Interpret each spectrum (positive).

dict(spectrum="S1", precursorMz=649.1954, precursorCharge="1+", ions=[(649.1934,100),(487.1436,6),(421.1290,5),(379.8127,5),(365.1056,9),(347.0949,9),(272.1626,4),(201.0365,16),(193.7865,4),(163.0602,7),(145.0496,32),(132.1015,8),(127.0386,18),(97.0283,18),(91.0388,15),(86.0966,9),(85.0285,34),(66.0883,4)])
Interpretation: Mass differences fit C6H10O5 to 487.1436. Small ions: 163.0602 C6H11O5+, 145.0496 C6H9O4+, 132.1015 C6H14NO2+, 127.0386 C6H7O3+, 97.0283 C5H5O2+, 91.0388 C3H7O3+, 86.0966 C5H12N+, 85.0285 C4H5O2+. Commonly read as 163.0602 (hexose oxonium), 86.0966 (leucine or isoleucine immonium), though other structures fit. Formula candidates: C32H33N4O9S+, score 0.10. Eluted at 25 s.

dict(spectrum="S2", precursorMz=248.0920, precursorCharge="1+", ions=[(248.0891,8,"precursor"),(230.1376,5),(230.1015,3),(203.0899,5),(202.0862,100,"C12H12NO2+ loss of CH2O2"),(200.0705,5,"C12H10NO2+ loss of CH4O2"),(184.0969,5),(165.0547,15,"C9H9O3+ loss of C4H5NO"),(147.0440,9,"C9H7O2+ loss of C4H7NO2"),(146.0596,3),(136.0757,5,"C8H10NO+ loss of C5H4O3"),(130.0497,4),(123.0440,20,"C7H7O2+ loss of C6H7NO2"),(119.0491,10,"C8H7O+ loss of C5H7NO3"),(118.0861,13),(107.0491,3),(87.0440,3),(86.0965,5),(84.0809,5,"C5H10N+ loss of C8H4O4"),(84.0445,11,"C4H6NO+ loss of C9H8O3"),(72.0810,23),(70.0653,3)])
Interpretation: Likely formula C13H13NO4 ([M+H]+, ion C13H14NO4+). Estimated probability 0.82. Eluted at 31 s.
Ranked candidates for C13H13NO4 [M+H]+: 2-(but-2-ynoylamino)-3-(4-hydroxyphenyl)propanoic acid, CC#CC(=O)NC(Cc1ccc(O)cc1)C(=O)O (0.26); something else (0.74)

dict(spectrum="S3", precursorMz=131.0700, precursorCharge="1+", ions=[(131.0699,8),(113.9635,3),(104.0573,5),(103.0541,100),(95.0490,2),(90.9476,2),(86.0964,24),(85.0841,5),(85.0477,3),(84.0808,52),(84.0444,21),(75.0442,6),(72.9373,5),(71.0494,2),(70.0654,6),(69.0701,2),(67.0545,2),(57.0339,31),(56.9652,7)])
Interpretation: Small ions: 84.0444 C4H6NO+, 75.0442 C3H7O2+, 70.0654 C4H8N+, 57.0339 C3H5O+. Commonly read as 84.0444 (glutamate or glutamine fragment), though other structures fit. Eluted at 33 s.

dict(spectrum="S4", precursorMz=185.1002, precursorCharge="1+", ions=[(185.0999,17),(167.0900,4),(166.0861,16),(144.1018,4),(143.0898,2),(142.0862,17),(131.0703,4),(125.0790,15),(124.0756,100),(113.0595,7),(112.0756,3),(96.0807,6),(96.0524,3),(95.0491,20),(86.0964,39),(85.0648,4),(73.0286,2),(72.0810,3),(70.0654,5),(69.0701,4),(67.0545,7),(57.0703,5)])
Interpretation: Composition C9H14NO3+; not identified further. The selected precursor is its M+1 isotope peak. Estimated probability 0.97. Eluted at 34 s.

dict(spectrum="S5", precursorMz=333.1054, precursorCharge="1+", ions=[(333.1069,55,"precursor"),(315.0955,28,"C14H16N2NaO5+ loss of H2O"),(288.0835,12,"C13H15NNaO5+ loss of CH3NO"),(267.1333,15),(260.0977,8),(215.1395,10),(204.0630,100,"C9H11NNaO3+ loss of C5H7NO3"),(185.0916,12,"C8H13N2O3+ loss of C6H5NaO3"),(170.0424,8,"C5H9NNaO4+ loss of C9H9NO2"),(158.1173,11,"C8H16NO2+ loss of C6H2NNaO4"),(157.1336,19),(157.0972,9,"C7H13N2O2+ loss of C7H5NaO4"),(152.0317,66,"C5H7NNaO3+ loss of C9H11NO3"),(130.0860,8,"C6H12NO2+"),(129.1022,11,"C6H13N2O+"),(87.0440,9,"C4H7O2+"),(86.0965,58,"C5H12N+"),(84.0809,31,"C5H10N+"),(84.0445,9,"C4H6NO+"),(72.0809,16,"C4H10N+"),(70.0654,71,"C4H8N+"),(60.0448,20,"C2H6NO+")])
Interpretation: Likely Glutamyltyrosine, NC(CCC(=O)NC(Cc1ccc(O)cc1)C(=O)O)C(=O)O or a close isomer (C14H18N2O6, [M+Na]+). Estimated probability 0.77. Eluted at 34 s.
Ranked candidates for C14H18N2O6 [M+Na]+: Glutamyltyrosine, NC(CCC(=O)NC(Cc1ccc(O)cc1)C(=O)O)C(=O)O (0.21); alpha-Glutamyl-Tyrosine, NC(CCC(=O)O)C(=O)NC(Cc1ccc(O)cc1)C(=O)O (0.07); something else (0.72)

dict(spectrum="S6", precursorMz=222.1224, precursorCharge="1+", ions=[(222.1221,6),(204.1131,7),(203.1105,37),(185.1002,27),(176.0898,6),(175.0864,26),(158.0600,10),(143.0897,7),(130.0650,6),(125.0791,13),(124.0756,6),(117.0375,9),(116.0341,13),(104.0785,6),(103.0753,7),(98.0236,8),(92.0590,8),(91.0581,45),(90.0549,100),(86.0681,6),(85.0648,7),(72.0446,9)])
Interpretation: Likely formula C11H15N3O2 ([M+H]+, ion C11H16N3O2+). Eluted at 33 s.

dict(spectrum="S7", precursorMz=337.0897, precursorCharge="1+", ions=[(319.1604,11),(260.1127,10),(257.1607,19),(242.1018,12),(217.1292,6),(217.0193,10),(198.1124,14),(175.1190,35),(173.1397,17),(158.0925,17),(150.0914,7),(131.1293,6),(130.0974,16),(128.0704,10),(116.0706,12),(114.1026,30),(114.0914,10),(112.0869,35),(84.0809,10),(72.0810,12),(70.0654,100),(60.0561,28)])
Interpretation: Small ions: 173.1397 C7H17N4O+, 158.0925 C6H12N3O2+, 150.0914 C9H12NO+, 131.1293 C5H15N4+, 130.0974 C5H12N3O+, 128.0704 C6H10NO2+, 116.0706 C5H10NO2+, 114.1026 C5H12N3+, 114.0914 C6H12NO+, 112.0869 C5H10N3+, 84.0809 C5H10N+, 72.0810 C4H10N+, 70.0654 C4H8N+. Commonly read as 70.0654 (proline immonium), though other structures fit. Eluted at 18 s.

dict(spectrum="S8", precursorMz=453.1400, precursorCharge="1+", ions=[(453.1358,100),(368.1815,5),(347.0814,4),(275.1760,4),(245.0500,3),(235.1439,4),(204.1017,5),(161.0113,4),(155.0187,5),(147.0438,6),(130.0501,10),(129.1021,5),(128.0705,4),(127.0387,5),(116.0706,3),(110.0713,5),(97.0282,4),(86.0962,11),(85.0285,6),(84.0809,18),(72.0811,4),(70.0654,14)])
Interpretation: Small ions: 130.0501 C5H8NO3+, 129.1021 C6H13N2O+, 128.0705 C6H10NO2+, 127.0387 C6H7O3+, 116.0706 C5H10NO2+, 110.0713 C5H8N3+, 97.0282 C5H5O2+, 86.0962 C5H12N+, 85.0285 C4H5O2+, 84.0809 C5H10N+, 72.0811 C4H10N+, 70.0654 C4H8N+. Commonly read as 110.0713 (histidine immonium), 86.0962 (leucine or isoleucine immonium), 84.0809 (lysine or pipecolate immonium), though other structures fit. Formula candidates: C22H21N4O7+, score 0.30. Eluted at 24 s.

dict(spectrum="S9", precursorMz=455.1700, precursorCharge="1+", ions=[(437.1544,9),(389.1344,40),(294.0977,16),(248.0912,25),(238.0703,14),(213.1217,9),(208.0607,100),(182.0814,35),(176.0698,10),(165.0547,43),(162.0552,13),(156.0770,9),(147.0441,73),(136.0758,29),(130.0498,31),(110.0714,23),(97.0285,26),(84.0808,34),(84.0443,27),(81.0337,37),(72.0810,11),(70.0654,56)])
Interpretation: Small ions: 156.0770 C6H10N3O2+, 136.0758 C8H10NO+, 130.0498 C5H8NO3+, 110.0714 C5H8N3+, 97.0285 C5H5O2+, 84.0808 C5H10N+, 84.0443 C4H6NO+, 81.0337 C5H5O+, 72.0810 C4H10N+, 70.0654 C4H8N+. Commonly read as 136.0758 (tyrosine immonium), 110.0714 (histidine immonium), 84.0808 (lysine or pipecolate immonium), though other structures fit. Formula candidates: C18H27N6O6S+, score 0.11. Eluted at 36 s.

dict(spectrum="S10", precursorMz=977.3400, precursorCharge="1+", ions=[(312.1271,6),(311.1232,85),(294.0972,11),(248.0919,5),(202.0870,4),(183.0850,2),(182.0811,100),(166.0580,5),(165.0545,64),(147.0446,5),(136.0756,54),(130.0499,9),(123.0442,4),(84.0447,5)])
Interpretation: Small ions: 136.0756 C8H10NO+, 130.0499 C5H8NO3+, 84.0447 C4H6NO+. Commonly read as 136.0756 (tyrosine immonium), though other structures fit. Eluted at 33 s.

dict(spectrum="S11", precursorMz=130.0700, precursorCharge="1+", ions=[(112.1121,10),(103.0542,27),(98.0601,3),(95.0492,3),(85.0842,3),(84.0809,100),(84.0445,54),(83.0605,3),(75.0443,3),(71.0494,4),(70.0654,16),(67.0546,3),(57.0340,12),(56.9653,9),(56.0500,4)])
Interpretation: Small ions: 84.0809 C5H10N+, 70.0654 C4H8N+. Commonly read as 84.0809 (lysine or pipecolate immonium), 70.0654 (proline immonium), though other structures fit. Eluted at 35 s.

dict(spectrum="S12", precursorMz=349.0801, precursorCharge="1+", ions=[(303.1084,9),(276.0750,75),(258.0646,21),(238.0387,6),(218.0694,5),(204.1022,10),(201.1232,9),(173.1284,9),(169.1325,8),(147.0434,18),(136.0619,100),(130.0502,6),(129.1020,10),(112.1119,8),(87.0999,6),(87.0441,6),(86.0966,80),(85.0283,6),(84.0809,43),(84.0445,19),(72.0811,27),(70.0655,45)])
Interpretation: Small ions: 173.1284 C8H17N2O2+, 136.0619 C5H6N5+, 130.0502 C5H8NO3+, 129.1020 C6H13N2O+, 112.1119 C7H14N+, 87.0441 C4H7O2+, 86.0966 C5H12N+, 85.0283 C4H5O2+, 84.0809 C5H10N+, 84.0445 C4H6NO+, 72.0811 C4H10N+, 70.0655 C4H8N+. Commonly read as 136.0619 (protonated adenine), 86.0966 (leucine or isoleucine immonium), 84.0809 (lysine or pipecolate immonium), though other structures fit. Eluted at 35 s.

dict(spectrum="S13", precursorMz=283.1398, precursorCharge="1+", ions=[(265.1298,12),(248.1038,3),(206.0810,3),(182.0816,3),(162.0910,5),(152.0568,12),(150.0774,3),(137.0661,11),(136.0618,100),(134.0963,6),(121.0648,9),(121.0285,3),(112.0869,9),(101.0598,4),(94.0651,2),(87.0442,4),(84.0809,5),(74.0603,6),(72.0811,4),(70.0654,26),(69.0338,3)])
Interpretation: Mass differences fit H2O to 265.1298. Small ions: 136.0618 C5H6N5+, 134.0963 C9H12N+, 121.0648 C8H9O+, 112.0869 C5H10N3+, 84.0809 C5H10N+, 74.0603 C3H8NO+, 70.0654 C4H8N+. Commonly read as 136.0618 (protonated adenine), 70.0654 (proline immonium), though other structures fit. Eluted at 27 s.

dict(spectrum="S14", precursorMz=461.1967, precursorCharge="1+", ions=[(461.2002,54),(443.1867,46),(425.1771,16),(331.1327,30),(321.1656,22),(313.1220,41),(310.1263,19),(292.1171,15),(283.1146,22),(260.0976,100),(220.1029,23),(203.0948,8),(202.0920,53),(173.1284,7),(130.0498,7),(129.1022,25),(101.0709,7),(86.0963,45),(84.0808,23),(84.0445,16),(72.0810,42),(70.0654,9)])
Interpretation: Mass differences fit H2O to 443.1867, 2 H2O to 425.1771. Small ions: 173.1284 C8H17N2O2+, 130.0498 C5H8NO3+, 129.1022 C6H13N2O+, 101.0709 C4H9N2O+, 86.0963 C5H12N+, 84.0808 C5H10N+, 84.0445 C4H6NO+, 72.0810 C4H10N+, 70.0654 C4H8N+. Commonly read as 86.0963 (leucine or isoleucine immonium), 84.0808 (lysine or pipecolate immonium), 84.0445 (glutamate or glutamine fragment), though other structures fit. Eluted at 34 s.

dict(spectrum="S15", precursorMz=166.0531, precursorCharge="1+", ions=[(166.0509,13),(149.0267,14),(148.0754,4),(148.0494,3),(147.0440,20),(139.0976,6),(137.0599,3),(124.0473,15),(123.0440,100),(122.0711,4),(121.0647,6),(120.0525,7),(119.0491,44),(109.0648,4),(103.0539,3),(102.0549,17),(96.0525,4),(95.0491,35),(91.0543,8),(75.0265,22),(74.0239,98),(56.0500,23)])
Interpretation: Likely Methionine sulfoxide, C[S+]([O-])CCC(N)C(=O)O (C5H11NO3S, [M+H]+). Eluted at 22 s.

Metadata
Source given for the study: C57BL/6N
Acquired on: Q Exactive
Material: control food
Time: necropsy
Method: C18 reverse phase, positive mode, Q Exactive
Extract: methanol-water (1:1)
Latitude and longitude as deposited: 42.06 N, 87.67 W
Project: ONR Primary - Stool
Tags: sleep, GNPS, ONR, Stool, Metabolomics
